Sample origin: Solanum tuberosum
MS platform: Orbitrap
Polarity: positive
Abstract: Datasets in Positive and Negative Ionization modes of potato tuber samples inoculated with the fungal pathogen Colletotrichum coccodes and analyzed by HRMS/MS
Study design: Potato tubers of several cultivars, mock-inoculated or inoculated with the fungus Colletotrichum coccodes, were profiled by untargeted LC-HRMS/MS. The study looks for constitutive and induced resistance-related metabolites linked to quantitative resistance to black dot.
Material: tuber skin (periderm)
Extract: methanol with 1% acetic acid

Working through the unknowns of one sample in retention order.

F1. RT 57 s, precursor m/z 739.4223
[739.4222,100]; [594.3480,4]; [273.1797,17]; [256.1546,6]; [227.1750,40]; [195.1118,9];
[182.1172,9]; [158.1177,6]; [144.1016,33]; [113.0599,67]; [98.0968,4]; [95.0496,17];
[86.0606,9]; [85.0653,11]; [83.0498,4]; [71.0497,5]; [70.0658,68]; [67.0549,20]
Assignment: By mass alone: 98.0968 C6H12N+, 86.0606 C4H8NO+, 70.0658 C4H8N+, 67.0549 C5H7+. Commonly read as 70.0658 (proline immonium), though other structures fit. No confident formula. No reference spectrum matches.

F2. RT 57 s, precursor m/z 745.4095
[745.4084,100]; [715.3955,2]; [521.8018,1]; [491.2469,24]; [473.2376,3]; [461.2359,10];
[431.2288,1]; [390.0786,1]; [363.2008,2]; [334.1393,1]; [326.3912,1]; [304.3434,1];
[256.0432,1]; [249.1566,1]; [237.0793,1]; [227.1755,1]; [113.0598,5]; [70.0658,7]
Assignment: Likely formula C35H58N6O10 ([M+Na]+, ion C35H58N6NaO10+). This ion alone may not settle the call. (p = 0.70).
Assigned peaks: 745.4084 C35H58N6NaO10+ (precursor) | 227.1755 C12H23N2O2+ | 113.0598 C6H9O2+ | 70.0658 C4H8N+

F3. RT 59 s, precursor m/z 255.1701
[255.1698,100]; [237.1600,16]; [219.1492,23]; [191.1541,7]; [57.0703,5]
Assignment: Likely formula C13H22N2O3 ([M+H]+, ion C13H23N2O3+). (p = 0.72).
Structure candidates for C13H22N2O3 [M+H]+, most likely first: 11% O=C(O)CCCCCCCCC(O)c1cnc[nH]1 (in silico) | 89% something else
Assigned peaks: 255.1698 C13H23N2O3+ (precursor) | 237.1600 C13H21N2O2+ (H2O lost) | 219.1492 C13H19N2O+ (2 H2O lost) | 191.1541 C12H19N2+ (CH2O2 + H2O lost) | 57.0703 C4H9+

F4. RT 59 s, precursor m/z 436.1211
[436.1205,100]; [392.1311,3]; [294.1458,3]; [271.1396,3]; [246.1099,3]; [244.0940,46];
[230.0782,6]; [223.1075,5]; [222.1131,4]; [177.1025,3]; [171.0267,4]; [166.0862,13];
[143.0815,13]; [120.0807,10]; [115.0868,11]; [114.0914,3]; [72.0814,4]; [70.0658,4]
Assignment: By mass alone: 143.0815 C6H11N2O2+, 120.0807 C8H10N+, 115.0868 C5H11N2O+, 72.0814 C4H10N+, 70.0658 C4H8N+. Commonly read as 120.0807 (phenylalanine immonium), though other structures fit. Candidate ion formulas, none certain: C15H22N3O12+ (97% of fragment height); C19H22N3O7S+ (100% of fragment height); C16H26N3O7S2+ (100% of fragment height). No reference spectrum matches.

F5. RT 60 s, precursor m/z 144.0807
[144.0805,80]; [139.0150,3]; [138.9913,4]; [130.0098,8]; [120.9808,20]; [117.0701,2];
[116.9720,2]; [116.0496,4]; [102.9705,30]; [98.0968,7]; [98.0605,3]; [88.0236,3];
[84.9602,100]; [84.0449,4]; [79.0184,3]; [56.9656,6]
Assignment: Tentative composition C10H10N+. Some main peaks are unassigned, so the spectrum may be mixed.

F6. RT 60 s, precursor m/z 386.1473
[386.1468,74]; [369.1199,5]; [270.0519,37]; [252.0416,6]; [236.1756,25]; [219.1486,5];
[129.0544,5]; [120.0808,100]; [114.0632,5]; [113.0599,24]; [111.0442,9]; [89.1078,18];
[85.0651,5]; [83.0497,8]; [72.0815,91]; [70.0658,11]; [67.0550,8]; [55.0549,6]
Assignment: By mass alone: 120.0808 C8H10N+, 89.1078 C4H13N2+, 72.0815 C4H10N+, 70.0658 C4H8N+, 67.0550 C5H7+, 55.0549 C4H7+. Commonly read as 120.0808 (phenylalanine immonium), though other structures fit. Candidate ion formulas, none certain: C17H25ClN3O5+ (97% of fragment height); C21H21N3NaO3+ (93% of fragment height). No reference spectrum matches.

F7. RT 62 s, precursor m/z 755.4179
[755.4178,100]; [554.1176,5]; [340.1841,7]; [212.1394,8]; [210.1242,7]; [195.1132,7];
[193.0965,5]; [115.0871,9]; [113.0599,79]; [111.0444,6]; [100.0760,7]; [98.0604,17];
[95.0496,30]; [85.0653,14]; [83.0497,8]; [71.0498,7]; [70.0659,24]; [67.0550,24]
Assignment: Tentative composition C35H59N6O12+. (p = 0.65).
Structure candidates for C35H58N6O12 [M+H]+, most likely first: 8% CC(=CC(=O)N(O)CCCC1N=C(O)C(CCCN(O)C(=O)C=C(C)CCOC(=O)C(CCCN(O)C(=O)C=C(C)CCO)N(C)C)N=C1O)CCO | 3% CC(=CC(=O)N(O)CCCC1N=C(O)C(CCCNC(=O)C=C(C)CCOC(=O)C(CCCN(O)C(=O)C=C(C)CCO)[N+](C)(C)[O-])N=C1O)CCO (in silico) | 89% something else
Assigned peaks: 755.4178 C35H59N6O12+ (precursor) | 212.1394 C10H18N3O2+ | 210.1242 C10H16N3O2+ | 195.1132 C10H15N2O2+ | 115.0871 C5H11N2O+ | 113.0599 C6H9O2+ | 111.0444 C6H7O2+ | 100.0760 C5H10NO+ | 98.0604 C5H8NO+ | 95.0496 C6H7O+ | 85.0653 C5H9O+ | 83.0497 C5H7O+ | 71.0498 C4H7O+ | 70.0659 C4H8N+ | 67.0550 C5H7+

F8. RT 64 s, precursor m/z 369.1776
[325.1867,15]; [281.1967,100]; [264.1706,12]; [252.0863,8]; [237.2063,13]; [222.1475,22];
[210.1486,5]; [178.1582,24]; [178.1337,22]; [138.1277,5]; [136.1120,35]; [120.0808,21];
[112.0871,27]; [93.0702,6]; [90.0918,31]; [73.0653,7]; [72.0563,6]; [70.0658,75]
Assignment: Losses from the precursor: CO2 to 325.1867. By mass alone: 138.1277 C9H16N+, 136.1120 C9H14N+, 120.0808 C8H10N+, 93.0702 C7H9+, 90.0918 C4H12NO+, 70.0658 C4H8N+. Commonly read as 120.0808 (phenylalanine immonium), 70.0658 (proline immonium), though other structures fit. No confident formula. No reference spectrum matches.

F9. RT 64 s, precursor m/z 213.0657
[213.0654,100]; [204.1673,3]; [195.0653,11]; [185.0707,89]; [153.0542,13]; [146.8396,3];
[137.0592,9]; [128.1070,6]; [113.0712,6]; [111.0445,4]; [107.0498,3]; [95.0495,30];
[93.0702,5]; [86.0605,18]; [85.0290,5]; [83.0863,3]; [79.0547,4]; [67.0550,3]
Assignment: Likely formula C12H8N2O2 ([M+H]+, ion C12H9N2O2+). (p = 0.88).
Structure candidates for C12H8N2O2 [M+H]+, most likely first: 15% 2-Amino-3H-phenoxazin-3-one, Nc1cc2nc3ccccc3oc-2cc1=O | 85% something else
Assigned peaks: 213.0654 C12H9N2O2+ (precursor) | 185.0707 C11H9N2O+ (CO lost) | 85.0290 C4H5O2+

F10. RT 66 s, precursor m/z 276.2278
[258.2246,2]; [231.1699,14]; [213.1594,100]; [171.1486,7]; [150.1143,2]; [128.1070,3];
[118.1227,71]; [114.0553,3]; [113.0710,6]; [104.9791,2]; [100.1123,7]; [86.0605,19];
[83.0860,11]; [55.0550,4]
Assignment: Losses from the precursor: C2H7N to 231.1699. Candidate ion formulas, none certain: C13H30N3O3+ (94% of fragment height). If right, neutral C13H29N3O3, [M+H]+. If C13H30N3O3+: assigned ions: 231.1699 C11H23N2O3+, 213.1594 C11H21N2O2+, 171.1486 C9H19N2O+, 118.1227 C6H16NO+, 113.0710 C5H9N2O+, 100.1123 C6H14N+, 86.0605 C4H8NO+, 83.0860 C6H11+. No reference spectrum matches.

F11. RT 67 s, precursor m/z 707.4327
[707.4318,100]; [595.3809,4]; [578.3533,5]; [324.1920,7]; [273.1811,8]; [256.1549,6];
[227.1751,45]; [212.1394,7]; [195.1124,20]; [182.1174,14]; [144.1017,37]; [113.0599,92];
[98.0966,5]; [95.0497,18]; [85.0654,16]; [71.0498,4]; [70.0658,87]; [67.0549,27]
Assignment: By mass alone: 98.0966 C6H12N+, 70.0658 C4H8N+, 67.0549 C5H7+. Commonly read as 70.0658 (proline immonium), though other structures fit. No confident formula. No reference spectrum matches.

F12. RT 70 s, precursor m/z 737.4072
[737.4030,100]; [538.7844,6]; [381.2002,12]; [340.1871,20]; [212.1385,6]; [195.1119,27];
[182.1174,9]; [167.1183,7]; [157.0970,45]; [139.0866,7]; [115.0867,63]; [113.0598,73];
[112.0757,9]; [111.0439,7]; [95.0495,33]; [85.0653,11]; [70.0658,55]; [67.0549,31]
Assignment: By mass alone: 115.0867 C5H11N2O+, 70.0658 C4H8N+, 67.0549 C5H7+. Commonly read as 70.0658 (proline immonium), though other structures fit. No confident formula. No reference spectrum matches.

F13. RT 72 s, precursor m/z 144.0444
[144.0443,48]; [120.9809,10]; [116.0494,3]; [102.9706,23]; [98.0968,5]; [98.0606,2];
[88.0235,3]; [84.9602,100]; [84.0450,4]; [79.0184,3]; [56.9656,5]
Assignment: Tentative composition C9H6NO+. Some main peaks are unassigned, so the spectrum may be mixed.

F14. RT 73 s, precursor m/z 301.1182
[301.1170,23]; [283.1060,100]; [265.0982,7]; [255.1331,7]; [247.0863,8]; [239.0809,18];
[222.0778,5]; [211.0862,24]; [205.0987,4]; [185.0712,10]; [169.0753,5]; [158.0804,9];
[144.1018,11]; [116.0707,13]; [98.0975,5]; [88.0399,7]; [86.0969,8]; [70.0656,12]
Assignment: Likely formula C16H16N2O4 ([M+H]+, ion C16H17N2O4+).

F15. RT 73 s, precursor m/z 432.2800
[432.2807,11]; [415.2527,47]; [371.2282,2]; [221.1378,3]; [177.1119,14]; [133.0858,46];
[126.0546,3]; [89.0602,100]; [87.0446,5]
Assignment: [M+NH4]+ of C18H38O10, probably Nonaethylene glycol, OCCOCCOCCOCCOCCOCCOCCOCCOCCO. (p = 0.88).
Structure candidates for C18H38O10 [M+NH4]+, most likely first: 88% Nonaethylene glycol, OCCOCCOCCOCCOCCOCCOCCOCCOCCO | 12% something else
Assigned peaks: 432.2807 C18H42NO10+ (precursor) | 415.2527 C18H39O10+ (NH3 lost) | 177.1119 C8H17O4+ (piece *CCOCCOCCOCCO) | 133.0858 C6H13O3+ (piece *CCOCCOCCO) | 89.0602 C4H9O2+ (piece *CCOCCO) | 87.0446 C4H7O2+

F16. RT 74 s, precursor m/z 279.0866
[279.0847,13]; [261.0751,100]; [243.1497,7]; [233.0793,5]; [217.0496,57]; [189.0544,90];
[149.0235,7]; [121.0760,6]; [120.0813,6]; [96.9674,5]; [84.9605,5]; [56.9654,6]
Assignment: Likely formula C14H14O6 ([M+H]+, ion C14H15O6+). (p = 0.78).
Assigned peaks: 279.0847 C14H15O6+ (precursor) | 261.0751 C14H13O5+ (H2O lost) | 217.0496 C12H9O4+ (C2H6O2 lost) | 189.0544 C11H9O3+ (C3H6O3 lost) | 149.0235 C8H5O3+

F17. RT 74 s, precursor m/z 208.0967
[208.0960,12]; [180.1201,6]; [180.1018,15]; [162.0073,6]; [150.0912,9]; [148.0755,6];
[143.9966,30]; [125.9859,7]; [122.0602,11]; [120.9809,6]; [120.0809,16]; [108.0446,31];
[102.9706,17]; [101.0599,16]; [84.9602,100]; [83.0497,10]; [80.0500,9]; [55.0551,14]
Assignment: Likely calcium adduct ion: CaC5H18N3O3+. (p = 0.67)

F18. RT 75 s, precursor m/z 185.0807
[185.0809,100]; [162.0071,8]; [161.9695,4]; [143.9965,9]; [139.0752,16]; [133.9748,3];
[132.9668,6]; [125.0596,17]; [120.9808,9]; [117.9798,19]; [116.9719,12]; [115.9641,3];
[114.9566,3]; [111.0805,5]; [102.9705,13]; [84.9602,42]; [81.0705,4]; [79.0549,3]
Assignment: Tentative composition C9H13O4+.

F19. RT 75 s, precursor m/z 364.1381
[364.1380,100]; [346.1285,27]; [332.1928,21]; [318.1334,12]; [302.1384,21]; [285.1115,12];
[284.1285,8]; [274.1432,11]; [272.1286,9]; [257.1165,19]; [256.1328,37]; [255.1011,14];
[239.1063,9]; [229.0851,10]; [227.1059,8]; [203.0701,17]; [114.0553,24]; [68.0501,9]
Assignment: Tentative composition C18H22NO7+. (p = 0.81).
Assigned peaks: 364.1380 C18H22NO7+ (precursor) | 346.1285 C18H20NO6+ (H2O lost) | 318.1334 C17H20NO5+ (CH2O2 lost) | 302.1384 C17H20NO4+ (CH2O3 lost) | 285.1115 C17H17O4+ (CH5NO3 lost) | 284.1285 C17H18NO3+ (CH4O4 lost) | 274.1432 C16H20NO3+ (C2H2O4 lost) | 272.1286 C16H18NO3+ (C2H4O4 lost) | 257.1165 C16H17O3+ | 256.1328 C16H18NO2+ | 255.1011 C16H15O3+ | 239.1063 C16H15O2+ | 229.0851 C14H13O3+ | 227.1059 C15H15O2+ | 203.0701 C12H11O3+ | 114.0553 C5H8NO2+ | 68.0501 C4H6N+

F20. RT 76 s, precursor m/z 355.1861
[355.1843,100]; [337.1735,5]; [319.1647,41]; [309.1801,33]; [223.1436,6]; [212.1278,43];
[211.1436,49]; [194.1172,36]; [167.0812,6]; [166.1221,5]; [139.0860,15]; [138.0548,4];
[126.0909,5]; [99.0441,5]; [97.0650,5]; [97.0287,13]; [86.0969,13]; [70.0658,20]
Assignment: Likely formula C17H26N2O6 ([M+H]+, ion C17H27N2O6+). (p = 0.81).
Structure candidates for C17H26N2O6 [M+H]+, most likely first: 26% CC(C)CC1C(=O)N2CCCC2C2(O)OC(C(=O)O)(C(C)C)C(=O)N12 | 74% something else
Assigned peaks: 355.1843 C17H27N2O6+ (precursor) | 319.1647 C17H23N2O4+ (2 H2O lost) | 309.1801 C16H25N2O4+ (CH2O2 lost) | 223.1436 C12H19N2O2+ | 212.1278 C11H18NO3+ | 211.1436 C11H19N2O2+ | 194.1172 C11H16NO2+ | 167.0812 C8H11N2O2+ | 166.1221 C10H16NO+ | 139.0860 C7H11N2O+ | 138.0548 C7H8NO2+ | 126.0909 C7H12NO+ | 99.0441 C5H7O2+ | 97.0650 C6H9O+ | 97.0287 C5H5O2+ | 86.0969 C5H12N+ | 70.0658 C4H8N+

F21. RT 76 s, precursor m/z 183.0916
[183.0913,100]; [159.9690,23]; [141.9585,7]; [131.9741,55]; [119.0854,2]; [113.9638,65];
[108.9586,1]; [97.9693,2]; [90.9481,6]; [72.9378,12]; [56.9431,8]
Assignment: Likely inorganic or metal-containing ion. A better scan would help confirm this. (p = 0.75)

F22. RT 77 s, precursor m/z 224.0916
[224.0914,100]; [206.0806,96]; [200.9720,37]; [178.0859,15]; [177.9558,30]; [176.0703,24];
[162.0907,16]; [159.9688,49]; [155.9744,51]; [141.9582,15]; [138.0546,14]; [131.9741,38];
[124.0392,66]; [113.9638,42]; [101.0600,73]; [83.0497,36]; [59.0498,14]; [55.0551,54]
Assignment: Likely formula C11H14NO4 ([M]+, ion C11H14NO4+). (p = 0.76).
Structure candidates for C11H14NO4 [M]+, most likely first: 11% O=C(O)CCCC[n+]1cccc(C(=O)O)c1 (in silico) | 89% something else
Assigned peaks: 224.0914 C11H14NO4+ (precursor) | 206.0806 C11H12NO3+ (H2O lost) | 178.0859 C10H12NO2+ (CH2O2 lost) | 176.0703 C10H10NO2+ (CH4O2 lost) | 162.0907 C10H12NO+ (CH2O3 lost) | 138.0546 C7H8NO2+ (C4H6O2 lost) | 124.0392 C6H6NO2+ | 101.0600 C5H9O2+ | 83.0497 C5H7O+ | 59.0498 C3H7O+ | 55.0551 C4H7+

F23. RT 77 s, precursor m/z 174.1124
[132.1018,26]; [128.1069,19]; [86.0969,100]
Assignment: [M+H]+ of C8H15NO3; a weak lead is N-acetyl-l-leucine, CC(=O)NC(CC(C)C)C(=O)O or something close to it. A better scan would help confirm this. (p = 0.52).
Structure candidates for C8H15NO3 [M+H]+, most likely first: 52% N-acetyl-l-leucine, CC(=O)NC(CC(C)C)C(=O)O | 5% N-Acetyl-allo-isoleucine, CCC(C)C(NC(C)=O)C(=O)O | 43% something else
Assigned peaks: 132.1018 C6H14NO2+ (C2H2O lost) | 128.1069 C7H14NO+ (CH2O2 lost) | 86.0969 C5H12N+ (C3H4O3 lost)

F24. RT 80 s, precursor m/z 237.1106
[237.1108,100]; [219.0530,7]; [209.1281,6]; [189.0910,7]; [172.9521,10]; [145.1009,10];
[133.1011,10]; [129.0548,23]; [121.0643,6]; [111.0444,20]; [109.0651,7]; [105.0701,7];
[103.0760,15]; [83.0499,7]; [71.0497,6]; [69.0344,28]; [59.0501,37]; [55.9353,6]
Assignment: Tentative composition C13H17O4+. This spectrum alone may not be enough to confirm it. (p = 0.62).
Assigned peaks: 237.1108 C13H17O4+ (precursor) | 189.0910 C12H13O2+ (CH4O2 lost) | 145.1009 C11H13+ (C2H4O4 lost) | 133.1011 C10H13+ | 129.0548 C6H9O3+ | 121.0643 C8H9O+ | 111.0444 C6H7O2+ | 109.0651 C7H9O+ | 105.0701 C8H9+ | 103.0760 C5H11O2+ | 83.0499 C5H7O+ | 71.0497 C4H7O+ | 69.0344 C4H5O+ | 59.0501 C3H7O+

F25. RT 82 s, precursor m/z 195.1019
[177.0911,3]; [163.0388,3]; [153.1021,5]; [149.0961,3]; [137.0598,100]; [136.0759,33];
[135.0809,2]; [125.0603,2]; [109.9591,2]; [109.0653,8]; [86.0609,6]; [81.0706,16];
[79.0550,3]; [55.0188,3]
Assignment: Likely formula C11H14O3 ([M+H]+, ion C11H15O3+). (p = 0.75).
Assigned peaks: 137.0598 C8H9O2+ (C3H6O lost) | 109.0653 C7H9O+ (C4H6O2 lost) | 81.0706 C6H9+
